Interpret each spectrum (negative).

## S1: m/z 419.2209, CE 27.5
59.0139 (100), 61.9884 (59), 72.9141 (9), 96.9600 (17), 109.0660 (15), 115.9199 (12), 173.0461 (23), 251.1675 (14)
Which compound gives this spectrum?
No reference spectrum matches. Formula: undetermined. Small ions: 173.0461 C7H9O5-, 109.0660 C7H9O-, 59.0139 C2H3O2-.

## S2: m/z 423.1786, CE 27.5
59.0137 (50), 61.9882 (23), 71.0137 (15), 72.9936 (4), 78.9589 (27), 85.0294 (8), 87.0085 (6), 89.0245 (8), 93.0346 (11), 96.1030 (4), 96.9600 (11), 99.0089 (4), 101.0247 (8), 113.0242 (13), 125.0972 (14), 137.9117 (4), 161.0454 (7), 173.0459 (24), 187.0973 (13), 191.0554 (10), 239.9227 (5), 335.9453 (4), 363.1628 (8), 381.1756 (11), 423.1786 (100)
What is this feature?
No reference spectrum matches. Formula: undetermined. Small ions: 173.0459 C7H9O5-, 125.0972 C8H13O-, 101.0247 C4H5O3-, 99.0089 C4H3O3-, 93.0346 C6H5O-, 89.0245 C3H5O3-, 87.0085 C3H3O3-, 85.0294 C4H5O2-, 72.9936 C2HO3-, 71.0137 C3H3O2-, 59.0137 C2H3O2-.

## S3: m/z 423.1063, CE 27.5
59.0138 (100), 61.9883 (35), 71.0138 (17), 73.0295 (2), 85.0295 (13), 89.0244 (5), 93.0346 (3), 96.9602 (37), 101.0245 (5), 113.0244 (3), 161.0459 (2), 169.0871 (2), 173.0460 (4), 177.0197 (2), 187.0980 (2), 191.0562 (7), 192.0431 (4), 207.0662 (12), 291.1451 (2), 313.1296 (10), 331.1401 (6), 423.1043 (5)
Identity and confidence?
Tentative composition C17H24ClO10-. (p = 0.57).
Peaks:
  m/z 423.1043 C17H24ClO10- precursor
  m/z 331.1401 C15H23O8-
  m/z 313.1296 C15H21O7-
  m/z 207.0662 C11H11O4-
  m/z 191.0562 C7H11O6-
  m/z 173.0460 C7H9O5-
  m/z 101.0245 C4H5O3-
  m/z 89.0244 C3H5O3-
  m/z 85.0295 C4H5O2-
  m/z 71.0138 C3H3O2-
  m/z 59.0138 C2H3O2-

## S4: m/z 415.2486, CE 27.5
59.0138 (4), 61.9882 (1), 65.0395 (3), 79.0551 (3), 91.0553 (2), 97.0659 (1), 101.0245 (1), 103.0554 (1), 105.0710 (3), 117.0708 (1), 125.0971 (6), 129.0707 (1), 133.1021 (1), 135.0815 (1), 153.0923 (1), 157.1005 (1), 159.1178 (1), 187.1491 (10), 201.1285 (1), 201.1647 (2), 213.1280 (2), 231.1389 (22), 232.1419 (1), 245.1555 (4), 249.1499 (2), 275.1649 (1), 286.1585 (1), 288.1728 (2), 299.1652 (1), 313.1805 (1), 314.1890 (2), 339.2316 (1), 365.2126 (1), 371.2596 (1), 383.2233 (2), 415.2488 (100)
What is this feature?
Likely formula C25H36O5 ([M-H]-, ion C25H35O5-). (p = 0.77).
Peaks:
  m/z 415.2488 C25H35O5- precursor
  m/z 383.2233 C24H31O4-
  m/z 371.2596 C24H35O3-
  m/z 299.1652 C19H23O3-
  m/z 249.1499 C15H21O3-
  m/z 245.1555 C16H21O2-
  m/z 231.1389 C15H19O2-
  m/z 201.1647 C15H21-
  m/z 187.1491 C14H19-
  m/z 159.1178 C12H15-
  m/z 153.0923 C9H13O2-
  m/z 133.1021 C10H13-
  m/z 125.0971 C8H13O-
  m/z 105.0710 C8H9-
  m/z 97.0659 C6H9O-
  m/z 91.0553 C7H7-
  m/z 79.0551 C6H7-
  m/z 65.0395 C5H5-
  m/z 59.0138 C2H3O2-

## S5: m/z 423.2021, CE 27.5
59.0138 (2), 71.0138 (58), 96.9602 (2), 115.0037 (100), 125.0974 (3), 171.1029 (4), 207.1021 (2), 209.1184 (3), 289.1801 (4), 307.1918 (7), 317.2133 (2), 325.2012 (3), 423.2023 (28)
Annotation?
Likely formula C22H32O8 ([M-H]-, ion C22H31O8-). (p = 0.86).
Peaks:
  m/z 423.2023 C22H31O8- precursor
  m/z 307.1918 C18H27O4-
  m/z 171.1029 C9H15O3-
  m/z 115.0037 C4H3O4-
  m/z 71.0138 C3H3O2-

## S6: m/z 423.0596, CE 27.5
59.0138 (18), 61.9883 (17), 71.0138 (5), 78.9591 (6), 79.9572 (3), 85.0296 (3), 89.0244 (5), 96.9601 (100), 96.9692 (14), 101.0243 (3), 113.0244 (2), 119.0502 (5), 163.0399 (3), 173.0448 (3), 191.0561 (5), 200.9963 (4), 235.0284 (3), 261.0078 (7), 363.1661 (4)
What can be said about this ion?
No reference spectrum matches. Formula: undetermined. Small ions: 71.0138 C3H3O2-, 59.0138 C2H3O2-.

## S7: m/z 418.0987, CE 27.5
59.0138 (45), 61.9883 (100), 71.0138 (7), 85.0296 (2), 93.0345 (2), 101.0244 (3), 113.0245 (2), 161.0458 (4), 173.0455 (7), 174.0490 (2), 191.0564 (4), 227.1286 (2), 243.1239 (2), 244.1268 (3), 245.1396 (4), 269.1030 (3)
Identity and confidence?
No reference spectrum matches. Ranked ion formulas (unconfirmed): C17H19ClF2N3O5- (100% of fragment height). Small ions: 71.0138 C3H3O2-, 59.0138 C2H3O2-.

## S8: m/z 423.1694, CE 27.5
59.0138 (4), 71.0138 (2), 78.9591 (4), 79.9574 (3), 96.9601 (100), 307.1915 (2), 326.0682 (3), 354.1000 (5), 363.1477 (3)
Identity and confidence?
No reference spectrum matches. Ranked ion formulas (unconfirmed): C18H31O9S- (76% of fragment height).

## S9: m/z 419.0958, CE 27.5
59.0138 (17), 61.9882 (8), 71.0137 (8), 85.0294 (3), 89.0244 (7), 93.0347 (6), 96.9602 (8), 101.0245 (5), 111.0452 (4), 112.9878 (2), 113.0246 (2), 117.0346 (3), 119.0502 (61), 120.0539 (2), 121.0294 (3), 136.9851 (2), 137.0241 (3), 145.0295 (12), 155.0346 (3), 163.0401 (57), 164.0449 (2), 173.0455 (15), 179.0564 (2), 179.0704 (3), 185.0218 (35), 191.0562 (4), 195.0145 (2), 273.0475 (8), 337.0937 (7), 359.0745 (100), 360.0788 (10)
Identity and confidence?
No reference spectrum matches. Formula: undetermined. Small ions: 119.0502 C8H7O-, 93.0347 C6H5O-, 89.0244 C3H5O3-, 71.0137 C3H3O2-, 59.0138 C2H3O2-.

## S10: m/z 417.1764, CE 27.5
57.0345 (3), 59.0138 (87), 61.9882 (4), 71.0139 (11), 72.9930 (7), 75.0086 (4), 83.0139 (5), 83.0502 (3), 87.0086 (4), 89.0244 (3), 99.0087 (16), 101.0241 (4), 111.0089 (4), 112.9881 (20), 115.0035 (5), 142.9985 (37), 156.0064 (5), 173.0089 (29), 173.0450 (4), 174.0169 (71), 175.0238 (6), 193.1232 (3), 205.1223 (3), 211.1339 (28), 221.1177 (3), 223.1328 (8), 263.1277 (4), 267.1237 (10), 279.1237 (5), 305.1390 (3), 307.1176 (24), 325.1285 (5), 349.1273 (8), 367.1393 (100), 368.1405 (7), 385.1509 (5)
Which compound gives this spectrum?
Likely formula C19H30O10 ([M-H]-, ion C19H29O10-). (p = 0.96).
Peaks:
  m/z 385.1509 C18H25O9-
  m/z 279.1237 C15H19O5-
  m/z 267.1237 C14H19O5-
  m/z 211.1339 C12H19O3-
  m/z 174.0169 C6H6O6-•
  m/z 173.0089 C6H5O6-
  m/z 142.9985 C5H3O5-
  m/z 115.0035 C4H3O4-
  m/z 112.9881 C4HO4-
  m/z 99.0087 C4H3O3-
  m/z 83.0139 C4H3O2-
  m/z 75.0086 C2H3O3-
  m/z 72.9930 C2HO3-
  m/z 71.0139 C3H3O2-
  m/z 59.0138 C2H3O2-

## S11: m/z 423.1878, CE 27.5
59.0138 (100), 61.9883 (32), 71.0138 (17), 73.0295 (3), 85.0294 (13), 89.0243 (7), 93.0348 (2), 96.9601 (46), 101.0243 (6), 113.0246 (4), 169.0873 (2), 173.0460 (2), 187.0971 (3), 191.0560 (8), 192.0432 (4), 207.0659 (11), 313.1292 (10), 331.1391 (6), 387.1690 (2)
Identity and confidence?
Tentative composition C18H31O11-. (p = 0.70).
Peaks:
  m/z 207.0659 C11H11O4-
  m/z 191.0560 C7H11O6-
  m/z 113.0246 C5H5O3-
  m/z 101.0243 C4H5O3-
  m/z 89.0243 C3H5O3-
  m/z 85.0294 C4H5O2-
  m/z 71.0138 C3H3O2-
  m/z 59.0138 C2H3O2-

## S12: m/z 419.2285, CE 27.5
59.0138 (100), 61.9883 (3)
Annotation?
Tentative composition C20H35O9-. (p = 0.81).
Peaks:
  m/z 59.0138 C2H3O2-

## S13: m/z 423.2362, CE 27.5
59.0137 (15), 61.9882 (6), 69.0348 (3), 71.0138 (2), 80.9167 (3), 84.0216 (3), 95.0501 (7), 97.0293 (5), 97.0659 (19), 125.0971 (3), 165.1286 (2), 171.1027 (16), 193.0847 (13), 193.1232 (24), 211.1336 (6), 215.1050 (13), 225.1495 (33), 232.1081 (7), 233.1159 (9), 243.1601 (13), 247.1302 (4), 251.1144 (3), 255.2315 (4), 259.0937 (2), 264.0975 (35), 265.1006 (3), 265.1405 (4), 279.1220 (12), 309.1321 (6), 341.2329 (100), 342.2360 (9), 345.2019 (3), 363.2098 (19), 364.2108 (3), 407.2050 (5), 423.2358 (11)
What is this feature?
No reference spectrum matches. Formula: undetermined. Small ions: 171.1027 C9H15O3-, 97.0659 C6H9O-, 97.0293 C5H5O2-, 95.0501 C6H7O-, 59.0137 C2H3O2-.

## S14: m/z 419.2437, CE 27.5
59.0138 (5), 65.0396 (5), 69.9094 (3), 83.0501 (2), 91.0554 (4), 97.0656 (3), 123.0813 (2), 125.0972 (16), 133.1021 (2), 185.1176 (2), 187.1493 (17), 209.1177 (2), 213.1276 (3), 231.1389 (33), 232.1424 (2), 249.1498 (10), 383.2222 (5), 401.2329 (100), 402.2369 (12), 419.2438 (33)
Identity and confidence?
Likely formula C24H36O6 ([M-H]-, ion C24H35O6-).

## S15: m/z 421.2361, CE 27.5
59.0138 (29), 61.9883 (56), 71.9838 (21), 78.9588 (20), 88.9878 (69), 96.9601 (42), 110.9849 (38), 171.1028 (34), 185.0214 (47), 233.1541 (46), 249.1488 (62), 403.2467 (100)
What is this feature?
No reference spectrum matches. Formula: undetermined. Small ions: 171.1028 C9H15O3-, 59.0138 C2H3O2-.

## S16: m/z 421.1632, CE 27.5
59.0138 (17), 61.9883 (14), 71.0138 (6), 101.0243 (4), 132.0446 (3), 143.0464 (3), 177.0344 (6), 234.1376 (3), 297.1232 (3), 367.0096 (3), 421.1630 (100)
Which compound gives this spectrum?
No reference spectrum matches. Formula: undetermined. Small ions: 143.0464 C5H7N2O3-, 101.0243 C4H5O3-, 71.0138 C3H3O2-, 59.0138 C2H3O2-.

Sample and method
Species named by the depositors: Broussonetia papyrifera
Mass spectrometer: Q Exactive
Study: Reference metabolome of Broussonetia papyrifera, several tissues, redundant spectra removed
